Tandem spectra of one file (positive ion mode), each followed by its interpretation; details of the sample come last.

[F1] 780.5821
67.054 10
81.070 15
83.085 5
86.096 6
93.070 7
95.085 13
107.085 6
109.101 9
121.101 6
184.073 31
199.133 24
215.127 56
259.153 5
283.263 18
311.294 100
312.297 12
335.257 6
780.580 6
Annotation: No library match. No formula scored well. By mass alone: 109.101 C8H13+, 107.085 C8H11+, 95.085 C7H11+, 93.070 C7H9+, 86.096 C5H12N+, 83.085 C6H11+, 81.070 C6H9+, 67.054 C5H7+. Eluted at 563 s.

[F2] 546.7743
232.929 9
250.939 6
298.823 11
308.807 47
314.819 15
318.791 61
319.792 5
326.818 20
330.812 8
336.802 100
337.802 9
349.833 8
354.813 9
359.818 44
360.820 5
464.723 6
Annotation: Likely inorganic or metal-containing ion. Eluted at 744 s.

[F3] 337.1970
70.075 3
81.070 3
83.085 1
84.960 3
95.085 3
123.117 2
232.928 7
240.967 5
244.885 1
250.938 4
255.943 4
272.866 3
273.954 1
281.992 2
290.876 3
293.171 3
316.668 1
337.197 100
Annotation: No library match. No formula scored well. By mass alone: 123.117 C9H15+, 95.085 C7H11+, 83.085 C6H11+, 81.070 C6H9+. Eluted at 734 s.

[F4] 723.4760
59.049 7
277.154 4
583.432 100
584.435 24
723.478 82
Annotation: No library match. Tentative formulas, best first: C39H67N2O10+ 0.16; C32H72N2O13P+ 0.12. By mass alone: 59.049 C3H7O+. Eluted at 547 s.

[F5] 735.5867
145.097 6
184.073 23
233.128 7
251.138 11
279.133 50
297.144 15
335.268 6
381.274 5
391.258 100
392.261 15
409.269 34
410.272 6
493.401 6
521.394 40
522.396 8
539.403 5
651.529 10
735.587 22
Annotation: Tentative composition C43H79N2O7+. Eluted at 639 s.
Assigned peaks: 735.587 C43H79N2O7+ precursor | 651.529 C38H71N2O6+ loss of C5H8O | 539.403 C30H55N2O6+ | 521.394 C30H53N2O5+ | 493.401 C29H53N2O4+ | 409.269 C22H37N2O5+ | 391.258 C22H35N2O4+ | 381.274 C21H37N2O4+ | 297.144 C14H21N2O5+ | 279.133 C14H19N2O4+ | 251.138 C13H19N2O3+ | 233.128 C13H17N2O2+ | 184.073 C9H12O4+• | 145.097 C6H13N2O2+

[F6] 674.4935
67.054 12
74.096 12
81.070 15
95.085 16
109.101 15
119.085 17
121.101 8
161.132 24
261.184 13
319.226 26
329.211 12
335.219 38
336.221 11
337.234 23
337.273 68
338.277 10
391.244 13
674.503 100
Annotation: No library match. No formula scored well. By mass alone: 161.132 C12H17+, 119.085 C9H11+, 109.101 C8H13+, 95.085 C7H11+, 81.070 C6H9+, 74.096 C4H12N+, 67.054 C5H7+. Eluted at 590 s.

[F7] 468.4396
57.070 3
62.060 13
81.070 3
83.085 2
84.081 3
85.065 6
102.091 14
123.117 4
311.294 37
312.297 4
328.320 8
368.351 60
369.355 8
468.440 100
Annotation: Likely CCCCCCCCCCCCCCCCCC(=O)OCCN1C(C)(C)CC(O)CC1(C)C or a close isomer (C29H57NO3, [M+H]+). Eluted at 496 s.
Structure candidates for C29H57NO3 [M+H]+, most likely first: CCCCCCCCCCCCCCCCCC(=O)OCCN1C(C)(C)CC(O)CC1(C)C: 0.71 | not listed: 0.29
Assigned peaks: 468.440 C29H58NO3+ precursor | 368.351 C23H46NO2+ | 328.320 C20H42NO2+ | 311.294 C20H39O2+ | 123.117 C9H15+ | 102.091 C5H12NO+ | 85.065 C5H9O+ | 84.081 C5H10N+ | 81.070 C6H9+ | 62.060 C2H8NO+ | 57.070 C4H9+

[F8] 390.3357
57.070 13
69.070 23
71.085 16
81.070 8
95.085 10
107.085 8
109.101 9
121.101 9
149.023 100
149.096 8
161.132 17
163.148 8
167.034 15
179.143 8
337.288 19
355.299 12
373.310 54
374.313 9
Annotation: Likely formula C25H40O2 ([M+NH4]+, ion C25H44NO2+). Eluted at 517 s.
Assigned peaks: 373.310 C25H41O2+ loss of NH3 | 355.299 C25H39O+ loss of H2O + NH3 | 337.288 C25H37+ loss of 2 H2O + NH3 | 179.143 C12H19O+ | 163.148 C12H19+ | 161.132 C12H17+ | 149.096 C10H13O+ | 109.101 C8H13+ | 107.085 C8H11+ | 95.085 C7H11+ | 81.070 C6H9+ | 71.085 C5H11+ | 69.070 C5H9+ | 57.070 C4H9+

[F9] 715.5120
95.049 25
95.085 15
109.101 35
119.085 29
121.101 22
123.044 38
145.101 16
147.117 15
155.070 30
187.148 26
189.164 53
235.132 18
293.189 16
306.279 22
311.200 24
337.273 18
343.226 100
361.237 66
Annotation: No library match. Tentative formulas, best first: C43H71O8+ 0.70. If right, neutral C43H70O8, [M+H]+. If C43H71O8+: peaks explained: 361.237 C22H33O4+, 343.226 C22H31O3+, 337.273 C21H37O3+, 311.200 C21H27O2+, 293.189 C21H25O+, 235.132 C14H19O3+, 189.164 C14H21+, 187.148 C14H19+, 155.070 C8H11O3+, 147.117 C11H15+, 145.101 C11H13+, 123.044 C7H7O2+, 119.085 C9H11+, 109.101 C8H13+, 95.085 C7H11+, 95.049 C6H7O+. Eluted at 561 s.

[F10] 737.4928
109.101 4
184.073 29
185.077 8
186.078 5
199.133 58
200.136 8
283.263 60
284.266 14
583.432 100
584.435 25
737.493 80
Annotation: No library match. Tentative formulas, best first: C40H69N2O10+ 0.43. Eluted at 559 s.

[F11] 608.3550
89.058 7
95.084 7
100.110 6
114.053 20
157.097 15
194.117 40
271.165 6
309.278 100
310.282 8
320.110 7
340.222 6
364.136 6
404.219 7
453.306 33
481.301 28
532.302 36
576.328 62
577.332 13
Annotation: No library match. No formula scored well. Neutral losses: CH4O to 576.328. By mass alone: 157.097 C7H13N2O2+. Eluted at 515 s.

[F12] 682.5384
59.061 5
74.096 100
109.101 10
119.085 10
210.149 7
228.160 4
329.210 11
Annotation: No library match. Tentative formulas, best first: C43H72NO5+ 0.77. If C43H72NO5+: peaks explained: 329.210 C21H29O3+, 210.149 C12H20NO2+, 119.085 C9H11+, 109.101 C8H13+. Eluted at 611 s.

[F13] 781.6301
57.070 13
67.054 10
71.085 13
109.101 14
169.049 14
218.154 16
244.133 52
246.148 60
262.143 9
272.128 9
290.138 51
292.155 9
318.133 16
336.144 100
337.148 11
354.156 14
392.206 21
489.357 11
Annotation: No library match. No formula scored well. By mass alone: 169.049 C8H9O4+, 109.101 C8H13+, 71.085 C5H11+, 67.054 C5H7+, 57.070 C4H9+. Eluted at 652 s.

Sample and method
Sample origin: Alternaria
MS platform: Q Exactive
Preparation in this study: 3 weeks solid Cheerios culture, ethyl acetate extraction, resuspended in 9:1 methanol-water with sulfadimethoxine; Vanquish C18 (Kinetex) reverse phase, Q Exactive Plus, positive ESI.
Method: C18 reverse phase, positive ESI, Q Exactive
Material: fungal culture extract
Extract: ethyl acetate
Time: 3 weeks
Dataset: Chemical and Genetic Fungal Diversity
Tags: LCMS, ALTERNARIA
Repository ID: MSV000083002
